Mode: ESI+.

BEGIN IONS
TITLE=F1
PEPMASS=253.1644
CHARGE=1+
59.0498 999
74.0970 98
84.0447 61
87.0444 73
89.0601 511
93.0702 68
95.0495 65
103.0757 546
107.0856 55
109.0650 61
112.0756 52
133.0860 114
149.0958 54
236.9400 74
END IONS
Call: Likely 2,5,8,11,14-Pentaoxahexadecan-16-ol, COCCOCCOCCOCCOCCO (C11H24O6, [M+H]+). Likely class: Organooxygen compounds. Eluted at 1.5 min.
Peaks: 149.0958 C10H13O+ loss of CH12O5; 133.0860 C6H13O3+ loss of C5H12O3; 109.0650 C7H9O+ loss of C4H16O5; 107.0856 C8H11+ loss of C3H14O6; 103.0757 C5H11O2+ (piece *CCOCCOC); 95.0495 C6H7O+ loss of C5H18O5; 93.0702 C7H9+ loss of C4H16O6; 89.0601 C4H9O2+ loss of C7H16O4; 87.0444 C4H7O2+ loss of C7H18O4; 59.0498 C3H7O+ loss of C8H18O5
Structure candidates for C11H24O6 [M+H]+, most likely first: 2,5,8,11,14-Pentaoxahexadecan-16-ol, COCCOCCOCCOCCOCCO 0.85; not listed 0.15

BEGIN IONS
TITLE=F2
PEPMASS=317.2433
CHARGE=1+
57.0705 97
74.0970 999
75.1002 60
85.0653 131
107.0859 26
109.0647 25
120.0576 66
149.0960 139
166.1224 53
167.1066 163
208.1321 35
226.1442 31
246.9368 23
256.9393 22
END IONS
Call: Ion formula probably C16H33N2O4+. This ion alone may not settle the call. Eluted at 1.5 min.
Peaks: 167.1066 C10H15O2+ loss of C6H18N2O2; 166.1224 C10H16NO+ loss of C6H17NO3; 149.0960 C10H13O+ loss of C6H20N2O3; 85.0653 C5H9O+; 74.0970 C4H12N+; 57.0705 C4H9+

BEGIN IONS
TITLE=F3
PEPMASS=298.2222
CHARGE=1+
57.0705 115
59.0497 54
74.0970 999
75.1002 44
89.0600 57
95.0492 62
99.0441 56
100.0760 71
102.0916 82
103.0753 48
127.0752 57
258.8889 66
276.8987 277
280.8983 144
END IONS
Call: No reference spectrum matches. No confident formula. By mass alone: 95.0492 C6H7O+, 89.0600 C4H9O2+, 74.0970 C4H12N+, 59.0497 C3H7O+, 57.0705 C4H9+. Eluted at 1.5 min.

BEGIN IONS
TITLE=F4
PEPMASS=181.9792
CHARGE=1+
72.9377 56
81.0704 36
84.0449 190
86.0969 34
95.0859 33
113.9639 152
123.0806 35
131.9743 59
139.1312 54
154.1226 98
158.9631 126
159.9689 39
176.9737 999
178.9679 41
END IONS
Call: Reads as inorganic or metal-containing ion. Eluted at 1.6 min.

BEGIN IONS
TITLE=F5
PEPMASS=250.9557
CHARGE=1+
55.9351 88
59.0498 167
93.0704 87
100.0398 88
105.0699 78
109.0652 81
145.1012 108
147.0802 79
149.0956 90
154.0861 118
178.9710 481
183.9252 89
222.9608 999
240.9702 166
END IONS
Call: Reads as inorganic or metal-containing ion. This scan alone may not settle the call. Eluted at 1.6 min.

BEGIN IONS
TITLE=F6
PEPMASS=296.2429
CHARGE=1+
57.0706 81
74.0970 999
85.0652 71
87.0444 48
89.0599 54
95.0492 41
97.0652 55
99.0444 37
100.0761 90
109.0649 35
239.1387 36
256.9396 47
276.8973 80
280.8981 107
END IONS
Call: Ion formula probably C14H34NO5+. This ion alone may not settle the call. Eluted at 1.6 min.
Peaks: 100.0761 C5H10NO+ loss of C9H24O4; 97.0652 C6H9O+ loss of C8H25NO4; 95.0492 C6H7O+; 89.0599 C4H9O2+; 87.0444 C4H7O2+; 85.0652 C5H9O+; 74.0970 C4H12N+; 57.0706 C4H9+

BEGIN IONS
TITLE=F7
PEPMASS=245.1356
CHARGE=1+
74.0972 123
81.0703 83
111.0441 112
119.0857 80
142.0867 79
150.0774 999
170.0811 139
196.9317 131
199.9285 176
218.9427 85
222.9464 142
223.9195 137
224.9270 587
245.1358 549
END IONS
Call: Ion formula probably C10H22NaO5+. This ion alone may not settle the call. Some main peaks are unassigned, so the spectrum may be mixed. Eluted at 1.6 min.

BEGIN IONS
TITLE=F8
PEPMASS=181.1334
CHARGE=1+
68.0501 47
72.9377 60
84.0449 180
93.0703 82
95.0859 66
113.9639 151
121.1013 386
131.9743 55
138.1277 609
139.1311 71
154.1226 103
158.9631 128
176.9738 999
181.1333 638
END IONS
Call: Likely formula C10H16N2O ([M+H]+, ion C10H17N2O+). Eluted at 1.6 min.
Peaks: 181.1333 precursor; 154.1226 C9H16NO+ loss of HCN; 138.1277 C9H16N+ loss of HNCO; 121.1013 C9H13+ loss of CH4N2O; 95.0859 C7H11+ loss of C3H6N2O; 93.0703 C7H9+ loss of C3H8N2O; 84.0449 C4H6NO+ loss of C6H11N; 68.0501 C4H6N+ loss of C6H11NO

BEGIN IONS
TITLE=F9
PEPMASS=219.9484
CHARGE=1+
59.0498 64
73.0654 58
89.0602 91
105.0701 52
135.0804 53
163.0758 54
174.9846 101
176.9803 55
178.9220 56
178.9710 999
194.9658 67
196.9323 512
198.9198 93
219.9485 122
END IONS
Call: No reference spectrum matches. No confident formula. Eluted at 1.6 min.

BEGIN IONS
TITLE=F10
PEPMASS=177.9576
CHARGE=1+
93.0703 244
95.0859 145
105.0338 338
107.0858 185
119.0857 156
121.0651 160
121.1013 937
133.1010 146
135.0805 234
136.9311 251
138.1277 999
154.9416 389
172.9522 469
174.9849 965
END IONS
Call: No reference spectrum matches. No confident formula. Eluted at 1.7 min.

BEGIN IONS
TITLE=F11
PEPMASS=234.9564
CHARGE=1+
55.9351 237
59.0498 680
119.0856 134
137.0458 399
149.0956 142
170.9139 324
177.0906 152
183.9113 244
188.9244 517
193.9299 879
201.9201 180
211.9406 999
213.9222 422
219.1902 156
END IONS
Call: Probably not a sample metabolite as such: iron adduct ion, FeC5H8N2O3Cl+. Eluted at 1.7 min.

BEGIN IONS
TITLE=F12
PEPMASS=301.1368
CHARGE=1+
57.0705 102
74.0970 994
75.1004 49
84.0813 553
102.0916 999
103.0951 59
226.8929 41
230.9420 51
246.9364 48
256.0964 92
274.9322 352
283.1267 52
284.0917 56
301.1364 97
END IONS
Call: Ion formula probably C11H22N2NaO6+. This ion alone may not settle the call. Eluted at 1.7 min.
Peaks: 301.1364 precursor; 283.1267 C11H20N2NaO5+ loss of H2O; 102.0916 C5H12NO+ loss of C6H10NNaO5; 84.0813 C5H10N+; 74.0970 C4H12N+; 57.0705 C4H9+

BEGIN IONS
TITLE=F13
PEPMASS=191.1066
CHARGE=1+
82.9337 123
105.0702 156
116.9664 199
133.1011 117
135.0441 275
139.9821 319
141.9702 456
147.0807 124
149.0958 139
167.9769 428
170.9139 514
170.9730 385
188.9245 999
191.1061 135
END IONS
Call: Ion formula probably C12H15O2+. Some main peaks are unassigned, so the spectrum may be mixed. Eluted at 1.7 min.

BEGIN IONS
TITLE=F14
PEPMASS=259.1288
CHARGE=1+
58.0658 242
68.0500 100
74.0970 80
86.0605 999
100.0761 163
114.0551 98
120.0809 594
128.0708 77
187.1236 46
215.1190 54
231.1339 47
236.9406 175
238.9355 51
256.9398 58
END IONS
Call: Ion formula probably C11H19N2O5+. Likely class: Carboxylic acids and derivatives. Eluted at 1.7 min.
Peaks: 231.1339 C10H19N2O4+ loss of CO; 128.0708 C6H10NO2+ loss of C5H9NO3; 120.0809 C8H10N+ loss of C3H9NO5; 114.0551 C5H8NO2+ loss of C6H11NO3; 100.0761 C5H10NO+ loss of C6H9NO4; 86.0605 C4H8NO+ loss of C7H11NO4; 74.0970 C4H12N+ loss of C7H7NO5; 68.0500 C4H6N+ loss of C7H13NO5; 58.0658 C3H8N+

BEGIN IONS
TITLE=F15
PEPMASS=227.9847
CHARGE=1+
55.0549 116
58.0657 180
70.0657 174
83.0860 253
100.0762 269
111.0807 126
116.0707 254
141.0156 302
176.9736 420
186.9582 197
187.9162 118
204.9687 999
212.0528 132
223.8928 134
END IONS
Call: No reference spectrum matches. No confident formula. Eluted at 1.7 min.

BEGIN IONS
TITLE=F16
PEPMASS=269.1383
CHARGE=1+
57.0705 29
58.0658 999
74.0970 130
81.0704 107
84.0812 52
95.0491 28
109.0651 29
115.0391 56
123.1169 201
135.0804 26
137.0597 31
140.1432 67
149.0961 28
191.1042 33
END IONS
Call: Ion formula probably C14H21O5+. This ion alone may not settle the call. Some main peaks are unassigned, so the spectrum may be mixed. Eluted at 1.8 min.

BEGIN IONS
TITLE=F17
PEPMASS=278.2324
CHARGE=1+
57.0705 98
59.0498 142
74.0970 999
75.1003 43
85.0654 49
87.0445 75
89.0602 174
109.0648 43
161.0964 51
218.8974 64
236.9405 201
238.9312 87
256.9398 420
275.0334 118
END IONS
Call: Ion formula probably C14H32NO4+. Eluted at 1.8 min.
Peaks: 109.0648 C7H9O+ loss of C7H23NO3; 87.0445 C4H7O2+ loss of C10H25NO2; 85.0654 C5H9O+ loss of C9H23NO3; 59.0498 C3H7O+; 57.0705 C4H9+

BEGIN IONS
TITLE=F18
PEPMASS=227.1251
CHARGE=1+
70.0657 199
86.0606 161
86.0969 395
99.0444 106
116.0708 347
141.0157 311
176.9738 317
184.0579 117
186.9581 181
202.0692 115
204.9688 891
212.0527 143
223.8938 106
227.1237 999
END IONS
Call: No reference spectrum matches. No confident formula. Eluted at 1.8 min.

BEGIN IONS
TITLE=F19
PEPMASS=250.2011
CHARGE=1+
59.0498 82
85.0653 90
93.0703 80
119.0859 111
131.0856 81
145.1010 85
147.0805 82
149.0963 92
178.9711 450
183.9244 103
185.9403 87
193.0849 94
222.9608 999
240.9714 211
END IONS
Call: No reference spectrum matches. No confident formula. Eluted at 1.8 min.

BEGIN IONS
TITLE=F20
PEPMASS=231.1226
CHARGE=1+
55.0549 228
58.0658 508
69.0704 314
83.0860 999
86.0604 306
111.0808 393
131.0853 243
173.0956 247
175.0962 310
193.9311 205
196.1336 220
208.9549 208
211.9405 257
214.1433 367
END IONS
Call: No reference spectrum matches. No confident formula. Neutral losses: C6H10O5 to 69.0704. By mass alone: 111.0808 C7H11O+, 86.0604 C4H8NO+, 83.0860 C6H11+, 69.0704 C5H9+, 58.0658 C3H8N+. Eluted at 1.9 min.

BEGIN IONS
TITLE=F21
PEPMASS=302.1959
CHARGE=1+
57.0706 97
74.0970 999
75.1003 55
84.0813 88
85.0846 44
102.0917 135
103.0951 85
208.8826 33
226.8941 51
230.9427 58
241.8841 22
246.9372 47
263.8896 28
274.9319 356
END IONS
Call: Ion formula probably C15H28NO5+. Eluted at 1.9 min.
Peaks: 102.0917 C5H12NO+; 84.0813 C5H10N+; 74.0970 C4H12N+; 57.0706 C4H9+

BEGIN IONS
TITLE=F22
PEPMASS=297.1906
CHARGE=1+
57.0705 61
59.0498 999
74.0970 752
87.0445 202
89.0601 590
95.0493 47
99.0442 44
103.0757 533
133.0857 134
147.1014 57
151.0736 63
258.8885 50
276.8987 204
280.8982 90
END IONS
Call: Tentatively hexaethylene glycol monomethyl ether, COCCOCCOCCOCCOCCOCCO (C13H28O7, [M+H]+). Likely class: Organooxygen compounds. Eluted at 1.9 min.
Peaks: 147.1014 C7H15O3+ loss of C6H14O4; 133.0857 C6H13O3+ loss of C7H16O4; 103.0757 C5H11O2+ loss of C8H18O5; 99.0442 C5H7O2+ loss of C8H22O5; 95.0493 C6H7O+; 89.0601 C4H9O2+; 87.0445 C4H7O2+; 59.0498 C3H7O+; 57.0705 C4H9+
Structure candidates for C13H28O7 [M+H]+, most likely first: hexaethylene glycol monomethyl ether, COCCOCCOCCOCCOCCOCCO 0.63; not listed 0.37

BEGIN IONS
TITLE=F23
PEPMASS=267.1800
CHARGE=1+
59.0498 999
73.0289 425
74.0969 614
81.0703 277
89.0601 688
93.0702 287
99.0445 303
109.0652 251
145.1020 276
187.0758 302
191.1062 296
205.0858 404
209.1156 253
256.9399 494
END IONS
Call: Ion formula probably C12H27O6+. Eluted at 1.9 min.
Peaks: 145.1020 C11H13+ loss of CH14O6; 109.0652 C7H9O+ loss of C5H18O5; 99.0445 C5H7O2+ loss of C7H20O4; 93.0702 C7H9+ loss of C5H18O6; 89.0601 C4H9O2+ loss of C8H18O4; 81.0703 C6H9+ loss of C6H18O6; 73.0289 C3H5O2+ loss of C9H22O4; 59.0498 C3H7O+

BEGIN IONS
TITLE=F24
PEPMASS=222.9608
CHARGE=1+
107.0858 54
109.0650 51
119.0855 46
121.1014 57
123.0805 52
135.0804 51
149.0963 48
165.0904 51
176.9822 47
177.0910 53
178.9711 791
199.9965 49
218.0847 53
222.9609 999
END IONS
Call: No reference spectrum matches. No confident formula. Neutral losses: CO2 to 178.9711. Eluted at 1.9 min.

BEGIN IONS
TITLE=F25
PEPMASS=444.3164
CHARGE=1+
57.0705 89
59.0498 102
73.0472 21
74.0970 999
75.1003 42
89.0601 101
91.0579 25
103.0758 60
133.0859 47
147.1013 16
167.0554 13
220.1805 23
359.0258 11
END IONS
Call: Ion formula probably C20H46NO9+. Likely class: Organooxygen compounds. Eluted at 1.9 min.
Peaks: 133.0859 C6H13O3+; 103.0758 C5H11O2+; 89.0601 C4H9O2+; 59.0498 C3H7O+; 57.0705 C4H9+

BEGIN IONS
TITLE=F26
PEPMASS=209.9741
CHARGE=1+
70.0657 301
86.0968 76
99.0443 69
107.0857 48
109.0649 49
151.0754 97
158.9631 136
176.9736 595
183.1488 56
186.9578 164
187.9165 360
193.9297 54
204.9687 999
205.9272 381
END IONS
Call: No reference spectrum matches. No confident formula. Eluted at 1.9 min.

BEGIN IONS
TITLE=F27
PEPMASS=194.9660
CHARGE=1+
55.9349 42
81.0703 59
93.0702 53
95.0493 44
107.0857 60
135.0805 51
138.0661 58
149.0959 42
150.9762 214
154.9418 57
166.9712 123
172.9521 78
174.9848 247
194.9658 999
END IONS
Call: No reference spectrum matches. No confident formula. Neutral losses: CO to 166.9712, CO2 to 150.9762. Eluted at 1.9 min.

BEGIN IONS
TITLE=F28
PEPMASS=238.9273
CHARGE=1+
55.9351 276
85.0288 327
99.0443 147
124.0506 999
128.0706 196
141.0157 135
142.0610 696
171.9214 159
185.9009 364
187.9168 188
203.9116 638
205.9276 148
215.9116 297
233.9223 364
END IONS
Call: Probably not a sample metabolite as such: iron adduct ion, FeC4H6NO5Cl+. Eluted at 2.0 min.

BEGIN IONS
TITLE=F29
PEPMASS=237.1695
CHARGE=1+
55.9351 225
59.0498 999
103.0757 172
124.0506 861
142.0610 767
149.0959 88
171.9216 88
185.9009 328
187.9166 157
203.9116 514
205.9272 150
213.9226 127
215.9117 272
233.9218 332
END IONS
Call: Ion formula probably C11H25O5+. Some main peaks are unassigned, so the spectrum may be mixed. Eluted at 2.0 min.

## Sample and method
Source given for the study: environmental samples
Acquired on: Q Exactive HF
Preparation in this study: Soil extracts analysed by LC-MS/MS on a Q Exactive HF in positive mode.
Material: forest soil
Setting: forest
Method: positive mode LC-MS/MS, Q Exactive HF
Project: Tuebingen Forest Soil Meta-Metabolome
